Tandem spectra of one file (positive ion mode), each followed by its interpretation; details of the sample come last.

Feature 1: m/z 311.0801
(92.0492 10.1) (C6H6N+ from *c1ccc(N)cc1);
(108.0439 40.9) (C6H6NO+);
(126.0636 2.4);
(127.0480 4.5);
(141.0509 3.9);
(154.0594 11.7) (C6H8N3O2+ from *Nc1cc(OC)nc(OC)n1);
(155.0685 8.9) (C8H11O3+);
(156.0102 38.4) (C6H6NO2S+ from *S(=O)(=O)c1ccc(N)cc1);
(156.0756 100.0) (C6H10N3O2+ from *Nc1cc(OC)nc(OC)n1);
(157.0127 3.1);
(157.0483 3.6);
(157.0772 5.8);
(173.0576 9.9);
(218.0221 9.0) (C6H8N3O4S+ from *S(=O)(=O)Nc1cc(OC)nc(OC)n1);
(230.0783 4.4);
(245.1007 11.7) (C12H13N4O2+ loss of H2O2S);
(311.0798 15.5) (C12H15N4O4S+ precursor)
-> [M+H]+ of C12H14N4O4S, probably Sulfadimethoxine, COc1cc(NS(=O)(=O)c2ccc(N)cc2)nc(OC)n1. Class: Benzene and substituted derivatives. Eluted at 3.9 min.
Chance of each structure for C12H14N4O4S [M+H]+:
- 79% Sulfadimethoxine, COc1cc(NS(=O)(=O)c2ccc(N)cc2)nc(OC)n1
- 9% sulphamoprine, COc1cc(OC)nc(NS(=O)(=O)c2ccc(N)cc2)n1
- 5% Sulfadoxine, COc1ncnc(NS(=O)(=O)c2ccc(N)cc2)c1OC
- 7% none of these

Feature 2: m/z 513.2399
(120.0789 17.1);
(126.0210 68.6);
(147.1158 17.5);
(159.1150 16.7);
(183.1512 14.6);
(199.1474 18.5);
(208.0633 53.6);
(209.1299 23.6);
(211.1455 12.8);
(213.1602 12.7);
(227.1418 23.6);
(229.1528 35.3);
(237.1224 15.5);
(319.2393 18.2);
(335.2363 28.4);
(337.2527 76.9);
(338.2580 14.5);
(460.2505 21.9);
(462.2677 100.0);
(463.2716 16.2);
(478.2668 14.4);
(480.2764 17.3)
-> By mass alone: 159.1150 C12H15+, 147.1158 C11H15+. Eluted at 3.9 min.

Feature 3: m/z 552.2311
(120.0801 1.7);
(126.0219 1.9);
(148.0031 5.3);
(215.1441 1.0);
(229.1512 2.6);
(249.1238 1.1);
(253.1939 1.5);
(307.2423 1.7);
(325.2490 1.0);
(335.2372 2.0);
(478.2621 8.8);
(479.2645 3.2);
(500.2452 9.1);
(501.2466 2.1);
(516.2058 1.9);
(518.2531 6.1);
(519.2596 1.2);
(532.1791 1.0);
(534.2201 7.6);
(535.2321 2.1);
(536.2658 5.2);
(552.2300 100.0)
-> Best ion formula, uncertain: C24H34N5O10+. This spectrum alone may not be enough to confirm it. Eluted at 4.1 min.

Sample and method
Organism: Mus musculus
Instrument: impact
Sample: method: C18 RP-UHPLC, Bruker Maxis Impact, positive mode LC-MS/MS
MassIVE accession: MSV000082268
